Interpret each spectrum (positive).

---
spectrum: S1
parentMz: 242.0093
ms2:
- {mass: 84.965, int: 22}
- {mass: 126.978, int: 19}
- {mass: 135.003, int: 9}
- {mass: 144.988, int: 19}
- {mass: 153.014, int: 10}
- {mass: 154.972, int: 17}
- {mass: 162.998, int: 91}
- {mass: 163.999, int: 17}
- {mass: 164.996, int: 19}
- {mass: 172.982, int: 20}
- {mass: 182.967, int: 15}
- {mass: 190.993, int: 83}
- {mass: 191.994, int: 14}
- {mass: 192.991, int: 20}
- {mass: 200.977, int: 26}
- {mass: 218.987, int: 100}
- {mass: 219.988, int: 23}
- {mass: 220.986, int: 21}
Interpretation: Likely inorganic or metal-containing ion. Eluted at 19 s.

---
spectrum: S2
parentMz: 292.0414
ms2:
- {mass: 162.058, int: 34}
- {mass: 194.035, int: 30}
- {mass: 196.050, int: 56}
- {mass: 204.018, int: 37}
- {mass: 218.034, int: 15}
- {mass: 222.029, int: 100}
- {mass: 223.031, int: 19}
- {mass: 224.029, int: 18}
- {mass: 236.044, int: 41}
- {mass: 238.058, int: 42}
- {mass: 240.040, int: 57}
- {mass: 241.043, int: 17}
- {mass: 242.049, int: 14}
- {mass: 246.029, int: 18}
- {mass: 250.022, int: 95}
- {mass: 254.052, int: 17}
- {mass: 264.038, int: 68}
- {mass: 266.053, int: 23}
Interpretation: Likely metal adduct ion. Eluted at 41 s.

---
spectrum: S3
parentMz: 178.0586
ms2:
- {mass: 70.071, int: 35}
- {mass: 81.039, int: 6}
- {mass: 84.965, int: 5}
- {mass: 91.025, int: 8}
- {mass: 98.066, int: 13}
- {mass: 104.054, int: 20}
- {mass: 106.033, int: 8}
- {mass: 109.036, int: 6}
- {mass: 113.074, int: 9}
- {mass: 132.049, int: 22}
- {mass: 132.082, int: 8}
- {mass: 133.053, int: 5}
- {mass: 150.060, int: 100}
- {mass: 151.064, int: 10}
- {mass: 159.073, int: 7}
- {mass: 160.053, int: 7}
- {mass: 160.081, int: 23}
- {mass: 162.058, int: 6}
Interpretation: Fragments with one fitting formula: 132.082 C9H10N+. Eluted at 45 s.

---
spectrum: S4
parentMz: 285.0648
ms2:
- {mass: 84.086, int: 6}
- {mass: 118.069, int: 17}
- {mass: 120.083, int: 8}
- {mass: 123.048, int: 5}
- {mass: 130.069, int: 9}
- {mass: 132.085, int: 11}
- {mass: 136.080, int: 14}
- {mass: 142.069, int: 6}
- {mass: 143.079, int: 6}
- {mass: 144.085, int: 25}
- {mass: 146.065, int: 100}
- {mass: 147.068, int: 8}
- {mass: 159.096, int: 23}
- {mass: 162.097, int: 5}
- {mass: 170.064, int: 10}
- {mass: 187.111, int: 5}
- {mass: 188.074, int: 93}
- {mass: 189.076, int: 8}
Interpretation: Tentative composition C11H14N2O5P+. Some main peaks are unassigned, so the spectrum may be mixed. Eluted at 63 s.

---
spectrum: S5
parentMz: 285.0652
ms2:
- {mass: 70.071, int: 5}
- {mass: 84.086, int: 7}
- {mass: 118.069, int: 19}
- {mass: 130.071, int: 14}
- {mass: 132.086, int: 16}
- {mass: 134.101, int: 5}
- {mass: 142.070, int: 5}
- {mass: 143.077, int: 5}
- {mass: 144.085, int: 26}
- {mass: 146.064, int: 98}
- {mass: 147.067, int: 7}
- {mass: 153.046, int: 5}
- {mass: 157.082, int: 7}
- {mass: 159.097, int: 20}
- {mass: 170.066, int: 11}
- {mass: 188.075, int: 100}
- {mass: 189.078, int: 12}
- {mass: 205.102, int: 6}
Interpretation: Tentative composition C11H14N2O5P+. Some main peaks are unassigned, so the spectrum may be mixed. Eluted at 66 s.

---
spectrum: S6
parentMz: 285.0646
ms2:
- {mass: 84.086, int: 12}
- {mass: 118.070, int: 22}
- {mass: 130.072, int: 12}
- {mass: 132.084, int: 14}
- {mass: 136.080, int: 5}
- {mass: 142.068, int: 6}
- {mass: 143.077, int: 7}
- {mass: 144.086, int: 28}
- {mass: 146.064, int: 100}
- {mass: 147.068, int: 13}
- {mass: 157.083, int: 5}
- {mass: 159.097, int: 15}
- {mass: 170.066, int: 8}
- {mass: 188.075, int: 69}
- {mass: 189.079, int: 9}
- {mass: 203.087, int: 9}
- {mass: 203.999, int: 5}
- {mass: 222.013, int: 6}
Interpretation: Tentative composition C11H14N2O5P+. Some main peaks are unassigned, so the spectrum may be mixed. Eluted at 80 s.

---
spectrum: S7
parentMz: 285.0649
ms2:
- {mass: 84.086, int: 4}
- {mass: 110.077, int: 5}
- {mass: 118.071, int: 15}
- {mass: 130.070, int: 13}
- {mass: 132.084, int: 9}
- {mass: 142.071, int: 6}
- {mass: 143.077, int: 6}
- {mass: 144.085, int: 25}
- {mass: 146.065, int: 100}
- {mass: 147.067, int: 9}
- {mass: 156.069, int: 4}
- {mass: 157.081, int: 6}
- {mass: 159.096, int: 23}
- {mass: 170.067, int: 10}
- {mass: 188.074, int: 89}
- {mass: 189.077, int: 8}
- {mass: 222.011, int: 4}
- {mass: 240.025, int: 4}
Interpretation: Tentative composition C11H14N2O5P+. Some main peaks are unassigned, so the spectrum may be mixed. Eluted at 83 s.

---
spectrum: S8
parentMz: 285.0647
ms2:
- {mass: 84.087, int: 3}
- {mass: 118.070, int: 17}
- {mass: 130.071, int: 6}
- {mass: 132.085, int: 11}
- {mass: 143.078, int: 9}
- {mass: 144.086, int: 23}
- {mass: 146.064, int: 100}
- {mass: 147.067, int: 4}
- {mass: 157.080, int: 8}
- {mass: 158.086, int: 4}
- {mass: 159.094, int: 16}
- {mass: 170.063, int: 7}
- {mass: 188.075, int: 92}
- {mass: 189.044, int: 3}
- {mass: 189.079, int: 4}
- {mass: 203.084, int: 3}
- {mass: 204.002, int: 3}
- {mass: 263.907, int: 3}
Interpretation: Tentative composition C11H14N2O5P+. Some main peaks are unassigned, so the spectrum may be mixed. Eluted at 84 s.

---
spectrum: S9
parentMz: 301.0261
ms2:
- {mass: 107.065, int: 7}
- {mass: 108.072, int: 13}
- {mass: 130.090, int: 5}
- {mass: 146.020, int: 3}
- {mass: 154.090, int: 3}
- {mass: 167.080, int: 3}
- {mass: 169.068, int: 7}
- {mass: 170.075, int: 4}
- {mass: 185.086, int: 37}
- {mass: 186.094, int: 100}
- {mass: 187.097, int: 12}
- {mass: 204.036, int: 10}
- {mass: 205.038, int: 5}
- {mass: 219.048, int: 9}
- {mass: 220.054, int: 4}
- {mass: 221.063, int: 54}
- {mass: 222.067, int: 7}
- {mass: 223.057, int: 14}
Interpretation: Ranked ion formulas (unconfirmed): C12H14ClN2OS2+, score 0.21. Eluted at 101 s.

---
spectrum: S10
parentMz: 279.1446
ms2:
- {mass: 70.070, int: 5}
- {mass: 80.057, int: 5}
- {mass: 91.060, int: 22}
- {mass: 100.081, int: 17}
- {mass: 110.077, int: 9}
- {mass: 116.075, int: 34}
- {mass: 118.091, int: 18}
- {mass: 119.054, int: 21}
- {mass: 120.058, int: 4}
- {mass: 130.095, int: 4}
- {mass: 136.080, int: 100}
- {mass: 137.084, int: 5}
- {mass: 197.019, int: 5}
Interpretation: Tentative composition C12H23O7+. This spectrum alone may not be enough to confirm it. Some main peaks are unassigned, so the spectrum may be mixed. Eluted at 127 s.

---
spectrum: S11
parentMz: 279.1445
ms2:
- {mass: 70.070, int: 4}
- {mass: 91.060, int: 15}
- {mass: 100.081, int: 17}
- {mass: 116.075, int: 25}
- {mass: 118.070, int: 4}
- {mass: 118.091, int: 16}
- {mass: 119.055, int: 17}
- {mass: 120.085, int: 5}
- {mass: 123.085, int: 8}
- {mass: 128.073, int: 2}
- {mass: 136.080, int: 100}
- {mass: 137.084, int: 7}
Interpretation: Tentative composition C12H23O7+. This spectrum alone may not be enough to confirm it. Some main peaks are unassigned, so the spectrum may be mixed. Eluted at 140 s.

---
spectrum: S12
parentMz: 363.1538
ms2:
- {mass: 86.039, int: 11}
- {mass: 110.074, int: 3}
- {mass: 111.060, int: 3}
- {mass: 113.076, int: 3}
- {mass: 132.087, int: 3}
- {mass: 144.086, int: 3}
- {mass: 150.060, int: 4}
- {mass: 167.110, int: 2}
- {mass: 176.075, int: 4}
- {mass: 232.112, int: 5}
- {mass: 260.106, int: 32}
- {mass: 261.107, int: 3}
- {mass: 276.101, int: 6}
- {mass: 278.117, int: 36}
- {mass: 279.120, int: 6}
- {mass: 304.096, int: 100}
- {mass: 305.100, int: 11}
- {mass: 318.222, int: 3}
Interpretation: Tentative composition C16H24N2NaO6+. This ion alone may not settle the call. Eluted at 152 s.

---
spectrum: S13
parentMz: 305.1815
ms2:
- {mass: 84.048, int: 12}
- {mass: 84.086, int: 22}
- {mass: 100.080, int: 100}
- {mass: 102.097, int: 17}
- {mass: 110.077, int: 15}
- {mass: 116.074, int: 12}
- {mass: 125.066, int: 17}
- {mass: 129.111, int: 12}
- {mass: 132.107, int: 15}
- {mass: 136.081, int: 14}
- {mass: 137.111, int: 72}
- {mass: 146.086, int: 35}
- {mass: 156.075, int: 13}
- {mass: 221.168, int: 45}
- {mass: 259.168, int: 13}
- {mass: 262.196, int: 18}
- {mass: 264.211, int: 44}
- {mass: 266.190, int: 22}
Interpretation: Unknown. Eluted at 154 s.

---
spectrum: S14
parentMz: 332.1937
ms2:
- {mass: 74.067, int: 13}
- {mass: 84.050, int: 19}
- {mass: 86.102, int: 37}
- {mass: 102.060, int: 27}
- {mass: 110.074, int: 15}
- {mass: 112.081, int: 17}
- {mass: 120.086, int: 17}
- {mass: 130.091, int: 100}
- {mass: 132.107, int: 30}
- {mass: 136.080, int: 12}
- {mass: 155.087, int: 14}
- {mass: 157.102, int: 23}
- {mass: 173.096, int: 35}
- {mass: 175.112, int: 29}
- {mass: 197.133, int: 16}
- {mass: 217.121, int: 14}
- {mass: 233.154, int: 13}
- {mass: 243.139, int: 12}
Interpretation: No confident match or formula. Eluted at 160 s.

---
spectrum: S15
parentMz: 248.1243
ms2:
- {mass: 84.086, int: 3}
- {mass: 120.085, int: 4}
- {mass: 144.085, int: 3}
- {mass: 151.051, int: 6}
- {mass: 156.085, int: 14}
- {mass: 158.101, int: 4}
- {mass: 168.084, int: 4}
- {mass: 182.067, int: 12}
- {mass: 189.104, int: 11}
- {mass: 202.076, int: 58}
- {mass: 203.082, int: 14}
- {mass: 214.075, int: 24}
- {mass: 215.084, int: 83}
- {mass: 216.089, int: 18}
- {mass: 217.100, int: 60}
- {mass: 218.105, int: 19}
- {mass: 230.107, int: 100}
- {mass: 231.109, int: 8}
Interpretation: Likely metal adduct ion. Eluted at 162 s.

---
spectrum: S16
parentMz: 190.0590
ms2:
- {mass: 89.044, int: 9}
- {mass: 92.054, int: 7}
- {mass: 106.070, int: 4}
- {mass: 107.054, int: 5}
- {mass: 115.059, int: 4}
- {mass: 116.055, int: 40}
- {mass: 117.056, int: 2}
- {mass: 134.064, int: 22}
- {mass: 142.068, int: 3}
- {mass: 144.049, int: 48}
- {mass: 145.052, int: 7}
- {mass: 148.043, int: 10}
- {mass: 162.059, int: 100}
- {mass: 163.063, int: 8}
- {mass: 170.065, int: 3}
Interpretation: Probably not a sample metabolite as such: aluminium adduct ion, AlC10H11O2+. Eluted at 168 s.

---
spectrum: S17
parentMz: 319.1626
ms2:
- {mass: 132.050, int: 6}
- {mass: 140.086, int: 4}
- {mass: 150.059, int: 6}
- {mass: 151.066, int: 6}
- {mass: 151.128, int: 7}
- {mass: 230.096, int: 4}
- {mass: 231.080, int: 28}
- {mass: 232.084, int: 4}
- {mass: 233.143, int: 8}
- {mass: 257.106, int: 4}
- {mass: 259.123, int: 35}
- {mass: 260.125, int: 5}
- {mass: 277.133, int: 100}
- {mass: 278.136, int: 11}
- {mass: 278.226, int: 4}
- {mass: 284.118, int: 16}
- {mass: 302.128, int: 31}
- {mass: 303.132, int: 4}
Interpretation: Likely metal adduct ion. Eluted at 178 s.

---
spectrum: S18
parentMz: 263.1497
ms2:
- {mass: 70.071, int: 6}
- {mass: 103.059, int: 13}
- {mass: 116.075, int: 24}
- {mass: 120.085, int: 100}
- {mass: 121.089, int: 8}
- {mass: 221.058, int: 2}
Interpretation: Tentative composition C12H23O6+. This spectrum alone may not be enough to confirm it. Some main peaks are unassigned, so the spectrum may be mixed. Eluted at 179 s.

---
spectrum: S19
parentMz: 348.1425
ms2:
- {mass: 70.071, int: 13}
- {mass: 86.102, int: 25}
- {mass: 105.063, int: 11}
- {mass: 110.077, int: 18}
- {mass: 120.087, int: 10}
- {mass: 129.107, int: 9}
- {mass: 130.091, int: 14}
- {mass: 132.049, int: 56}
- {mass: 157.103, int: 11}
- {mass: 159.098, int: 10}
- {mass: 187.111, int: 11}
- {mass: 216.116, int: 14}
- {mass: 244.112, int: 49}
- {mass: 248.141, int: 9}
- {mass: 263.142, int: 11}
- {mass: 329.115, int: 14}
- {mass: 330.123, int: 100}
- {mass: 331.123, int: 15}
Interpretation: Fragments with one fitting formula: 157.103 C12H13+. Eluted at 185 s.

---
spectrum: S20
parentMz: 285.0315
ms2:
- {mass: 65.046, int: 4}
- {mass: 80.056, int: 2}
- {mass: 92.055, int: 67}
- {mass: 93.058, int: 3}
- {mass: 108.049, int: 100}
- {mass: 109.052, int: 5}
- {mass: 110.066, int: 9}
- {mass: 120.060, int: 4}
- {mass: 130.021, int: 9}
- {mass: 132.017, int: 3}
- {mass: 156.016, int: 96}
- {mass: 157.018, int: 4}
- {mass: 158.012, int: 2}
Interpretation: Ranked ion formulas (unconfirmed): C7H14N2O6PS+, score 0.10. Eluted at 214 s.

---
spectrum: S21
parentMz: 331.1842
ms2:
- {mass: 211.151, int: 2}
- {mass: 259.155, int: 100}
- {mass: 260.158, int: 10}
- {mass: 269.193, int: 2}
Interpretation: Ranked ion formulas (unconfirmed): C19H27N2OS+, score 0.12. Eluted at 230 s.

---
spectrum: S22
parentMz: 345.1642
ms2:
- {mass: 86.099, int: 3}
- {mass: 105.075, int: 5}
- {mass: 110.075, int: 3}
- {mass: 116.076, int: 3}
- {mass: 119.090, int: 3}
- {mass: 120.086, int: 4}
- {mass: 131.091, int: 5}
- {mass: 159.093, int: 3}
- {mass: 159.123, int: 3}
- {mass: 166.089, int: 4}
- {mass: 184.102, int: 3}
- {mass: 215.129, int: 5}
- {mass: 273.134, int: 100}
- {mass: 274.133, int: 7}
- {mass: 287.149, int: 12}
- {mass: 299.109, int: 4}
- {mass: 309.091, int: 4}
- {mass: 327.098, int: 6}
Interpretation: Ranked ion formulas (unconfirmed): C19H25N2O2S+, score 0.24. Eluted at 236 s.

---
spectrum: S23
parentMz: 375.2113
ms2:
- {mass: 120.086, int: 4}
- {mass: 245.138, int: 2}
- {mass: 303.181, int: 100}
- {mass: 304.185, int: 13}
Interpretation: Ranked ion formulas (unconfirmed): C21H31N2O2S+, score 0.20. Eluted at 238 s.

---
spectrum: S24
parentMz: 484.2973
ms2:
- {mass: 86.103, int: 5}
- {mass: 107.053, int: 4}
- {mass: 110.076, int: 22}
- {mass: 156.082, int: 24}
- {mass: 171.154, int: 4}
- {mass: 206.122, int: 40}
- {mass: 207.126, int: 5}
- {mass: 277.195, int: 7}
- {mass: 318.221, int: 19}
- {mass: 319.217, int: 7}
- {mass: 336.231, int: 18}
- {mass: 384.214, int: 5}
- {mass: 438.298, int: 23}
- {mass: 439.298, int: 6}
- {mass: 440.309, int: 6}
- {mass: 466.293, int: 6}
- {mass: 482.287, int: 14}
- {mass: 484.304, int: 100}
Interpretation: Mass differences fit CO2 to 440.309. Fragments with one fitting formula: 156.082 C11H10N+. Eluted at 242 s.

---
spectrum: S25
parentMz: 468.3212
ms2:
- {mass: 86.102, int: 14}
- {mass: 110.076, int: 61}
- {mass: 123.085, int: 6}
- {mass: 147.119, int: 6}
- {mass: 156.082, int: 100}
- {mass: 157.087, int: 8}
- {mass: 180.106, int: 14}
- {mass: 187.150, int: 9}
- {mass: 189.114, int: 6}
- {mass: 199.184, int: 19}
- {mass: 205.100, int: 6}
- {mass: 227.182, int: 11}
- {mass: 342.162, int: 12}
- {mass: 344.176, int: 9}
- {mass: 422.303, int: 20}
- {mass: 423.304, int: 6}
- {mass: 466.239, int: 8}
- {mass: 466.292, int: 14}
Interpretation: Tentative composition C28H42N3O3+. This scan alone may not settle the call. Eluted at 258 s.

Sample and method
Species: Mus musculus
Instrument: impact
Sample: time: day 7 post-infection; method: LC-MS C18 positive ESI, maXis Impact; health: healthy; extract: 50% methanol; latitude and longitude as deposited: 32.84 N, 117.26 W; material: feces; infection phase: post; treatment: uninfected control
